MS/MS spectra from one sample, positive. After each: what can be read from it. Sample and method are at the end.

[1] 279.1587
strong (>30%): 149.023 [C8H5O3+]
medium (5-30%): 95.085 [C7H11+] 109.101 [C8H13+] 123.116 [C9H15+] 137.132 [C10H17+]
weak (<5%): 151.149 [C11H19+] 159.117 181.123 195.139 209.154 220.970 223.171 243.274 261.219
Annotation: Ion C16H23O4+, likely [M+H]+ of C16H22O4; structure open. (p = 0.98). RT = 12.0 min.
Chance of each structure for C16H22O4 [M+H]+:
  30% Dibutyl phthalate, CCCCOC(=O)c1ccccc1C(=O)OCCCC
  10% Diisobutyl phthalate, CC(C)COC(=O)c1ccccc1C(=O)OCC(C)C
  4% MEHP, CCCCC(CC)COC(=O)c1ccccc1C(=O)O
  56% not listed

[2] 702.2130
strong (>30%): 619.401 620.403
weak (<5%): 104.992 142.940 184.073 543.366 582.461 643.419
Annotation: Likely siloxane background ion. A better scan would help confirm this. (p = 0.93). RT = 12.0 min

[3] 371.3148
strong (>30%): 101.059 [C5H9O2+] 111.044 [C6H7O2+] 129.054 [C6H9O3+]
medium (5-30%): 128.953 147.065 [C6H11O4+] 268.262
weak (<5%): 163.877 202.923 274.142 284.006 285.012 355.077
Annotation: Likely Di(2-ethylhexyl) adipate, CCCCC(CC)COC(=O)CCCCC(=O)OCC(CC)CCCC (C22H42O4, [M+H]+). (p = 0.75). RT = 12.1 min.
Chance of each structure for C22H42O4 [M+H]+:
  75% Di(2-ethylhexyl) adipate, CCCCC(CC)COC(=O)CCCCC(=O)OCC(CC)CCCC
  7% Dioctyl adipate, CCCCCCCCOC(=O)CCCCC(=O)OCCCCCCCC
  18% not listed

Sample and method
Sample origin: Homo sapiens
MS platform: LTQ Velos ETD
Sample: clinical group: undiagnosed disease network participant (proband or relative); material: blood plasma; method: LC-MS/MS lipidomics positive mode
Dataset: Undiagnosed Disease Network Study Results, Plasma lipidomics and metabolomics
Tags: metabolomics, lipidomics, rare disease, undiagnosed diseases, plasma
